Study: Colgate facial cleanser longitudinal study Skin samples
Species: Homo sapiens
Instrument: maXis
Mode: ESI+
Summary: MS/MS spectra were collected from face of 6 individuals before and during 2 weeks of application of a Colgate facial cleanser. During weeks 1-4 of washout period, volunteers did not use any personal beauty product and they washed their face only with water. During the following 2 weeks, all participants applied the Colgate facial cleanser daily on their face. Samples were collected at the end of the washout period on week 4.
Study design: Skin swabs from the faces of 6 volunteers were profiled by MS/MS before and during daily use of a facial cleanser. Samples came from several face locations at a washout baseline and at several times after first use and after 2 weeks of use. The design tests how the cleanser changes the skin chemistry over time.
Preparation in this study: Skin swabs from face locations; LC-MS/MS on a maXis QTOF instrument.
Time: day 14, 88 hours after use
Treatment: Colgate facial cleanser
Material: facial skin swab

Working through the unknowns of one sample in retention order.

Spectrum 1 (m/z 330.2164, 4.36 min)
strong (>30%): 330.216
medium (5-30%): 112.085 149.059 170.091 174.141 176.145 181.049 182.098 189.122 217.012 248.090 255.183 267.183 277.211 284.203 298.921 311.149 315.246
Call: Mass differences fit C2H5NO2 to 255.183. Formula: undetermined. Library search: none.

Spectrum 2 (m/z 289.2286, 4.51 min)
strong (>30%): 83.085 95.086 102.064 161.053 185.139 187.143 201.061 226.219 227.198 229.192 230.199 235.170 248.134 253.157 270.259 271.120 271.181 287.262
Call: Best ion formula, uncertain: C18H29N2O+. A better scan would help confirm this. Some main peaks are unassigned, so the spectrum may be mixed.

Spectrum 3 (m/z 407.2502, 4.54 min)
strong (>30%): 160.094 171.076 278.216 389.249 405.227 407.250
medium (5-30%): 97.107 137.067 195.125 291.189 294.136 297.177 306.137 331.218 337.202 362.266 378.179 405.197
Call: Formula: undetermined. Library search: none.

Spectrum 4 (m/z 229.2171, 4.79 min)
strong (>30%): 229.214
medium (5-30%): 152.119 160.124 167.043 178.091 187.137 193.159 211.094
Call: Best ion formula, uncertain: C14H29O2+. A better scan would help confirm this.

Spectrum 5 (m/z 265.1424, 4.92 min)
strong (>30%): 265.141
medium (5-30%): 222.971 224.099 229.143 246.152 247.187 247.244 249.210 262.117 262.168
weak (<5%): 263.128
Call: The ion is C15H21O4+. A better scan would help confirm this.

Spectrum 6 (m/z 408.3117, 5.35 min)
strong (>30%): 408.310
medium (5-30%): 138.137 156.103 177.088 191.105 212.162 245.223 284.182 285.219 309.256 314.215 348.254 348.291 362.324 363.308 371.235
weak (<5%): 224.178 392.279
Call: Best ion formula, uncertain: C24H42NO4+.

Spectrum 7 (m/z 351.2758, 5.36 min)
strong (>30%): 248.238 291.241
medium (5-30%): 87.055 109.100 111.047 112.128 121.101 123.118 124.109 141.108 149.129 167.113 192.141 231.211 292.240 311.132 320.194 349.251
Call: By mass alone: 123.118 C9H15+, 121.101 C9H13+, 87.055 C3H7N2O+. Formula: undetermined. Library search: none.

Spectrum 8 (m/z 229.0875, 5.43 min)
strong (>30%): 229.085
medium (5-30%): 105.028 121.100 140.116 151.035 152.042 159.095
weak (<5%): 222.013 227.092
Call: The ion is C14H13O3+. A better scan would help confirm this.

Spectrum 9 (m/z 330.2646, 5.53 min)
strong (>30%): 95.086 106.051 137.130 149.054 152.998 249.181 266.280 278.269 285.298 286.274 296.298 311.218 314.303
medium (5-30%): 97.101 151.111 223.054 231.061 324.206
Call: The ion is C18H36NO4+. A better scan would help confirm this. Some main peaks are unassigned, so the spectrum may be mixed.

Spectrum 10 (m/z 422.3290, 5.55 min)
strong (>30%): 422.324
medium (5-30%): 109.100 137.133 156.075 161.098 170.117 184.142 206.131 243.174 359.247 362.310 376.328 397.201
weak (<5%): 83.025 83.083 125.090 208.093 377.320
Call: Best ion formula, uncertain: C25H44NO4+. A better scan would help confirm this.

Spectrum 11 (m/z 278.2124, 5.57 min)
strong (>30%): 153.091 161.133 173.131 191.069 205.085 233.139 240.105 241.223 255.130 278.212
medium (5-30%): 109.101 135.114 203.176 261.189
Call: Best ion formula, uncertain: C17H28NO2+.

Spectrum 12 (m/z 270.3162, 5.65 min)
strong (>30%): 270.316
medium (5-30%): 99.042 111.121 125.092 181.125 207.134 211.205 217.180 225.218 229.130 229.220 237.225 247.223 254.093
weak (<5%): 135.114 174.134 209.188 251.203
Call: Best ion formula, uncertain: C18H40N+. A better scan would help confirm this.

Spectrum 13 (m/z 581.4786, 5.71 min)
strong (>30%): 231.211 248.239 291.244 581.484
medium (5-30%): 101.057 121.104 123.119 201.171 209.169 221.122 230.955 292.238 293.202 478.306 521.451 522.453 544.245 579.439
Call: The ion at 291.244 would be the monomer if this is a proton-bound dimer. Formula: undetermined. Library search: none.

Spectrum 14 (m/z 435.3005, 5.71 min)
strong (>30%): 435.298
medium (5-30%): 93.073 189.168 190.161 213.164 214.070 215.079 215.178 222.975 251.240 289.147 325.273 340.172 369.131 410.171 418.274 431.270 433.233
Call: Mass differences fit NH3 to 418.274. Formula: undetermined. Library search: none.

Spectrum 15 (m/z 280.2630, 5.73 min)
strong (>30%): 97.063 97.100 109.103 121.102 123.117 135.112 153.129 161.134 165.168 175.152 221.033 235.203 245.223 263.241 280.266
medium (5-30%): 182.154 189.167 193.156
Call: Best ion formula, uncertain: C18H34NO+.

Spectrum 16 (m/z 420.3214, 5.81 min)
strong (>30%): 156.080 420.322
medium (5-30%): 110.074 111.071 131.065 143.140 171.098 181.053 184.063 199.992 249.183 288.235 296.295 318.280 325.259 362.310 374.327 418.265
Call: Best ion formula, uncertain: C24H42N3O3+.

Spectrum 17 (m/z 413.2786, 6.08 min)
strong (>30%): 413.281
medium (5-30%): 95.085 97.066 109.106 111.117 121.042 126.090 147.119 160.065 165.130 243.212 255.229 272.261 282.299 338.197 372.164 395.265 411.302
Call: Mass differences fit C2H8NO4P to 272.261. By mass alone: 111.117 C8H15+, 97.066 C6H9O+, 95.085 C7H11+. Formula: undetermined. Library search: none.

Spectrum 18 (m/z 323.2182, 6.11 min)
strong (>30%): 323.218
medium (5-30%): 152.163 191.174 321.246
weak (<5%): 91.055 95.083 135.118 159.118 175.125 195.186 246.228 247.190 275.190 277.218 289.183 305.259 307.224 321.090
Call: Best ion formula, uncertain: C19H31O4+. A better scan would help confirm this.

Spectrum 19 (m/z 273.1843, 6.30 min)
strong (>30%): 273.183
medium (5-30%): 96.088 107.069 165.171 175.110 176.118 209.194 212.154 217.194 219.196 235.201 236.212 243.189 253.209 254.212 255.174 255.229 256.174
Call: Best ion formula, uncertain: C18H25O2+.

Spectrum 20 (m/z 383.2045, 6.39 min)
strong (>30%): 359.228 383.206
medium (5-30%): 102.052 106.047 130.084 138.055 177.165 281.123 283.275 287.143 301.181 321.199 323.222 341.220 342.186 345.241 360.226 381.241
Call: Best ion formula, uncertain: C18H32NaO7+. A better scan would help confirm this. Some main peaks are unassigned, so the spectrum may be mixed.

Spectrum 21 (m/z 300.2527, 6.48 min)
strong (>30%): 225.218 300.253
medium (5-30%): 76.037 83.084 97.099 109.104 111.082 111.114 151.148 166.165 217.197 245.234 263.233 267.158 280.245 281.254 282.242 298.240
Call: Likely formula C17H33NO3 ([M+H]+, ion C17H34NO3+). Some main peaks are unassigned, so the spectrum may be mixed.

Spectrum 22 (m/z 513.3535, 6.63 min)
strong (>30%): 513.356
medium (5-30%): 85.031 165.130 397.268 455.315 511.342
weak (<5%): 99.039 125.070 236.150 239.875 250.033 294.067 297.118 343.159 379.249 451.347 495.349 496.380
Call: Best ion formula, uncertain: C30H50NaO5+.

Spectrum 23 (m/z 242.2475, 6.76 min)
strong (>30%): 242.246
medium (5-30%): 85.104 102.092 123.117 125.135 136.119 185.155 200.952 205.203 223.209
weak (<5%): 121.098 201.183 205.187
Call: Best ion formula, uncertain: C15H32NO+. A better scan would help confirm this.

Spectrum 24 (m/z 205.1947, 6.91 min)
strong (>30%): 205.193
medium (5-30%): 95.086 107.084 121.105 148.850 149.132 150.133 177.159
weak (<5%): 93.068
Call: The ion is C15H25+.

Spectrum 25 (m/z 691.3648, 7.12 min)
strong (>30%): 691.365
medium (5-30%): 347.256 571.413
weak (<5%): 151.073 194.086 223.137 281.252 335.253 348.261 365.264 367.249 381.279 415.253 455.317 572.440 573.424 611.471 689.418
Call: Best ion formula, uncertain: C35H56NaO12+. A better scan would help confirm this.
